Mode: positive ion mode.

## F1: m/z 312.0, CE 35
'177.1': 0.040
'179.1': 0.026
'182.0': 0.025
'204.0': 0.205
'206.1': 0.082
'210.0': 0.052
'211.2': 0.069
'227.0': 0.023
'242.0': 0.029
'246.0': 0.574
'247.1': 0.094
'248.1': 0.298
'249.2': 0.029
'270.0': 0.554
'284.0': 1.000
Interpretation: Likely inorganic or metal-containing ion. This scan alone may not settle the call. Confidence 0.78. Observed at 2.0 min.

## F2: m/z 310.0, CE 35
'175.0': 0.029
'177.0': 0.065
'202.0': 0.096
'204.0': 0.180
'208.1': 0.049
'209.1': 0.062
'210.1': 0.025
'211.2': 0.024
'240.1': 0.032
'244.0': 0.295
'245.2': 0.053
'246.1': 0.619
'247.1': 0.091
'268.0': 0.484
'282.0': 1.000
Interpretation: Likely inorganic or metal-containing ion. This scan alone may not settle the call. Confidence 0.78. Observed at 2.4 min.

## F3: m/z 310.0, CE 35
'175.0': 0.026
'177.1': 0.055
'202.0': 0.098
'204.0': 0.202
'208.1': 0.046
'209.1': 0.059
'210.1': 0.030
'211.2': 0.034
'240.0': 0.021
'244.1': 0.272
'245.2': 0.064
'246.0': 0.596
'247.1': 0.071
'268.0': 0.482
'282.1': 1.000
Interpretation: Likely inorganic or metal-containing ion. This scan alone may not settle the call. Confidence 0.78. Observed at 2.3 min.

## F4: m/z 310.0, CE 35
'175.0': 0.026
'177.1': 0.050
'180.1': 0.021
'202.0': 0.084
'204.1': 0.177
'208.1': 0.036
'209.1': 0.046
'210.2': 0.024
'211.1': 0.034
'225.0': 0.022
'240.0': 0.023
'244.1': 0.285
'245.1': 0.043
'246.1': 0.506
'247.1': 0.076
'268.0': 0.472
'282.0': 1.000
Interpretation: Likely inorganic or metal-containing ion. This scan alone may not settle the call. Confidence 0.78. Observed at 2.1 min.

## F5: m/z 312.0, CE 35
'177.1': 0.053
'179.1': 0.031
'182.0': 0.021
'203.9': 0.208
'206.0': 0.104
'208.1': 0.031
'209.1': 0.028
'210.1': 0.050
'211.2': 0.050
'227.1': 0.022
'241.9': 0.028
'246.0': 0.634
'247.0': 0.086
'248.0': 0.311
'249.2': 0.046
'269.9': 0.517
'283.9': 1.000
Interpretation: Likely inorganic or metal-containing ion. This scan alone may not settle the call. Confidence 0.78. Observed at 2.1 min.

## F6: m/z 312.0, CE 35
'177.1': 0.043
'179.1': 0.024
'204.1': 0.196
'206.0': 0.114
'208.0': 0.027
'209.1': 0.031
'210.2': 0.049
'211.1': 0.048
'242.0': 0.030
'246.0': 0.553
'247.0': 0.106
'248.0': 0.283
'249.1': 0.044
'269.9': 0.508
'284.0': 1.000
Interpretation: Likely inorganic or metal-containing ion. This scan alone may not settle the call. Confidence 0.78. Observed at 2.2 min.

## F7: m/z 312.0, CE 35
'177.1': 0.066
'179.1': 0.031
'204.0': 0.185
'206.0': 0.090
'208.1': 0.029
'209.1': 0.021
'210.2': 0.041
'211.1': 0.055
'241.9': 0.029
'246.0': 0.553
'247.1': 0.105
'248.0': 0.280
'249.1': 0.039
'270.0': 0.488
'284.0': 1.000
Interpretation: Likely inorganic or metal-containing ion. This scan alone may not settle the call. Confidence 0.78. Observed at 2.3 min.

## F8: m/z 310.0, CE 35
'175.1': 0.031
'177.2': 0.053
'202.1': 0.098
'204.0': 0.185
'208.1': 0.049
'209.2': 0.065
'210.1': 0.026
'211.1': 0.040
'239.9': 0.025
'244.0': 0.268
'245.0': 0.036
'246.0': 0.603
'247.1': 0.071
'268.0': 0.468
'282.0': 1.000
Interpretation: Likely inorganic or metal-containing ion. This scan alone may not settle the call. Confidence 0.78. Observed at 2.3 min.

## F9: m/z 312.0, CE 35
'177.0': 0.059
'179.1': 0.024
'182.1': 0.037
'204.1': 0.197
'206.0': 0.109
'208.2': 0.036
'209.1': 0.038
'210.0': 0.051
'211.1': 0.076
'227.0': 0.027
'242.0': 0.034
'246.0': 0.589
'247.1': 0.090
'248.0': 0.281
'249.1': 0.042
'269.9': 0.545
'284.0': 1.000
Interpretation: Likely inorganic or metal-containing ion. This scan alone may not settle the call. Confidence 0.78. Observed at 2.1 min.

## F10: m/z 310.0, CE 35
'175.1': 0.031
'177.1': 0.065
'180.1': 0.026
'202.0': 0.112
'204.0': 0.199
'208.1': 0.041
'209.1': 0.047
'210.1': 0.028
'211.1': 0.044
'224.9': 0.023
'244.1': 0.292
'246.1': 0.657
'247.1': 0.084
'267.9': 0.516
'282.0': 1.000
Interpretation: Likely inorganic or metal-containing ion. This scan alone may not settle the call. Confidence 0.78. Observed at 2.1 min.

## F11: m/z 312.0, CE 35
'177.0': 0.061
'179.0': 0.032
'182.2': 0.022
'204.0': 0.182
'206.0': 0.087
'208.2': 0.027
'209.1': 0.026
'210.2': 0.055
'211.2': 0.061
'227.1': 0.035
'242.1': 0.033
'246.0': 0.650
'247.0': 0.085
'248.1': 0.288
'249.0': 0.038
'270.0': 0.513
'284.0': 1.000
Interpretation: Likely inorganic or metal-containing ion. This scan alone may not settle the call. Confidence 0.78. Observed at 2.3 min.

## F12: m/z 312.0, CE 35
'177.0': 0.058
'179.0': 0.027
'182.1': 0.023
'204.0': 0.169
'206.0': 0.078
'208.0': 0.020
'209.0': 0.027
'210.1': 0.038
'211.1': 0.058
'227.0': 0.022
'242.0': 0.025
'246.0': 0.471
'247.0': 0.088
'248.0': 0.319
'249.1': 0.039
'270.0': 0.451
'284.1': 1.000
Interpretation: Likely inorganic or metal-containing ion. This scan alone may not settle the call. Confidence 0.78. Observed at 2.3 min.

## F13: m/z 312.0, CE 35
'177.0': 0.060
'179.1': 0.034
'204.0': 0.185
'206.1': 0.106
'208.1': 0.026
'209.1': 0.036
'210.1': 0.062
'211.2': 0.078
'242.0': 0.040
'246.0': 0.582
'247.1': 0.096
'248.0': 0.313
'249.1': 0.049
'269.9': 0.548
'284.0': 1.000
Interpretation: Likely inorganic or metal-containing ion. Confidence 0.80. Observed at 2.4 min.

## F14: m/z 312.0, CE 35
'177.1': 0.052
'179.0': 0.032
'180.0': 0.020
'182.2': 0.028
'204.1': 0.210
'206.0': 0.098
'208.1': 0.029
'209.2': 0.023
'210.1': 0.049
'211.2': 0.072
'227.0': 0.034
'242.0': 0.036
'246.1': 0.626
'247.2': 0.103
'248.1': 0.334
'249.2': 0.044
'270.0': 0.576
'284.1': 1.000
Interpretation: Likely inorganic or metal-containing ion. This scan alone may not settle the call. Confidence 0.78. Observed at 2.2 min.

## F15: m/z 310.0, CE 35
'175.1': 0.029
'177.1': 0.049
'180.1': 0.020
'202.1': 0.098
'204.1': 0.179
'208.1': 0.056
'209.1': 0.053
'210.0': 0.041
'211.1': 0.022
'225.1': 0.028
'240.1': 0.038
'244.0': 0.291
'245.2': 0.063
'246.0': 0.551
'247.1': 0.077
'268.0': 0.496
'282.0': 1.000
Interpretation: Likely inorganic or metal-containing ion. This scan alone may not settle the call. Confidence 0.78. Observed at 2.4 min.

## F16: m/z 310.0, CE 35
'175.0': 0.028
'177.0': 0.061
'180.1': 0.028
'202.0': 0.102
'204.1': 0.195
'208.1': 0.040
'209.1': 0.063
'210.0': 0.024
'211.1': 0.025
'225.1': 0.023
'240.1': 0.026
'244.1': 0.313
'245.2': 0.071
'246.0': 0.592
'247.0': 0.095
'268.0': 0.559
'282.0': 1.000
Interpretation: Likely inorganic or metal-containing ion. This scan alone may not settle the call. Confidence 0.78. Observed at 2.1 min.

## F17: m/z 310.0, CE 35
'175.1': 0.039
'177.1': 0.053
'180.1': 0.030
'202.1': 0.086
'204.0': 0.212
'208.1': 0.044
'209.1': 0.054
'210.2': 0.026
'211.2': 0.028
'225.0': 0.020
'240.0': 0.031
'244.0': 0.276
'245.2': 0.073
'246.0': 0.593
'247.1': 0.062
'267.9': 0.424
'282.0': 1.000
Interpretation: Likely inorganic or metal-containing ion. This scan alone may not settle the call. Confidence 0.78. Observed at 2.2 min.

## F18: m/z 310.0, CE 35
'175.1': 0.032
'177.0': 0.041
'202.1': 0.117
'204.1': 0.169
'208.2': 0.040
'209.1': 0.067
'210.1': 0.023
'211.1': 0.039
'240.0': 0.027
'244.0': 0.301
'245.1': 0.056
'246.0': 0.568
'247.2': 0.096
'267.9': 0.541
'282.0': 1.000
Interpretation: Likely inorganic or metal-containing ion. This scan alone may not settle the call. Confidence 0.78. Observed at 2.2 min.

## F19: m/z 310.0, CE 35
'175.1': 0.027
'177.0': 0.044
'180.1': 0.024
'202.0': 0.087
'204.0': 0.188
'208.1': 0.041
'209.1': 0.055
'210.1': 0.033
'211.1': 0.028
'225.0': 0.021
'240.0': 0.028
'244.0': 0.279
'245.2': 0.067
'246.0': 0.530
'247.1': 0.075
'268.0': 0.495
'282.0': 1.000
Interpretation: Likely inorganic or metal-containing ion. This scan alone may not settle the call. Confidence 0.78. Observed at 2.2 min.

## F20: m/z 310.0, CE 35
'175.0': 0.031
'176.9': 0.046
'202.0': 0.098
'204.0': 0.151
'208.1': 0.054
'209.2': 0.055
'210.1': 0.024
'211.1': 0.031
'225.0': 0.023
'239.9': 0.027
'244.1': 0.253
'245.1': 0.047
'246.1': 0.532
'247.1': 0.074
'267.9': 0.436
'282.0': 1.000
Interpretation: Likely inorganic or metal-containing ion. This scan alone may not settle the call. Confidence 0.78. Observed at 2.1 min.

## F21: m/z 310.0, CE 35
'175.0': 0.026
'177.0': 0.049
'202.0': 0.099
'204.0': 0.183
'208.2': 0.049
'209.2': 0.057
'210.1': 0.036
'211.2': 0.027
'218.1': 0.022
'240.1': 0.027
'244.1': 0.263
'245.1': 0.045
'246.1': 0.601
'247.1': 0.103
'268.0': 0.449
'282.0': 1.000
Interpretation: Likely inorganic or metal-containing ion. This scan alone may not settle the call. Confidence 0.78. Observed at 2.0 min.

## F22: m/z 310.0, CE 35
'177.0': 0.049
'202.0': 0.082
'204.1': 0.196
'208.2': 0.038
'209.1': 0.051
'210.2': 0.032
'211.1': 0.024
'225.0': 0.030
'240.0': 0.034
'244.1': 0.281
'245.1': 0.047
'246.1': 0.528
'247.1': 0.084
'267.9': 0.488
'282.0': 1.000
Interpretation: Likely inorganic or metal-containing ion. This scan alone may not settle the call. Confidence 0.78. Observed at 2.2 min.

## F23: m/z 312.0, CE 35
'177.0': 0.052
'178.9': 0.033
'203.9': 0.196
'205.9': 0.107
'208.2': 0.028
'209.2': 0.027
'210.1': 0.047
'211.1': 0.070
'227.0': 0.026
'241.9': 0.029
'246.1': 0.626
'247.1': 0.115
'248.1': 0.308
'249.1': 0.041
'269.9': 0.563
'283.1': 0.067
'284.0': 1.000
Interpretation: Likely inorganic or metal-containing ion. This scan alone may not settle the call. Confidence 0.78. Observed at 2.1 min.

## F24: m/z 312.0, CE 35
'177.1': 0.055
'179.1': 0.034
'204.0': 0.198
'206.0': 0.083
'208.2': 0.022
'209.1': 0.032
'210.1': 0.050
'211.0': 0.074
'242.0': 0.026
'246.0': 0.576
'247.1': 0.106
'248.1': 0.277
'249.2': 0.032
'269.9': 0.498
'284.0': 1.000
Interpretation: Likely inorganic or metal-containing ion. Confidence 0.80. Observed at 2.2 min.

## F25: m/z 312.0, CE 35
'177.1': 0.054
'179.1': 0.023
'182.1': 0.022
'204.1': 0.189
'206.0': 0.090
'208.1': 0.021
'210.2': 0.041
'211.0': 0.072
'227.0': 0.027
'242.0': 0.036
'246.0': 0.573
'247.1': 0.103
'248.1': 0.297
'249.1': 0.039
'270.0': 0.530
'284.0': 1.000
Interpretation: Likely inorganic or metal-containing ion. This scan alone may not settle the call. Confidence 0.78. Observed at 2.3 min.

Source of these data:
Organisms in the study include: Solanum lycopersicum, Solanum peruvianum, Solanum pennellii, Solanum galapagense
Acquired on: LTQ-FT (Thermo Fisher Scientific)
Sample: tissue: fruit; cultivar: LA1777; organism: Solanum habrochaites
Study: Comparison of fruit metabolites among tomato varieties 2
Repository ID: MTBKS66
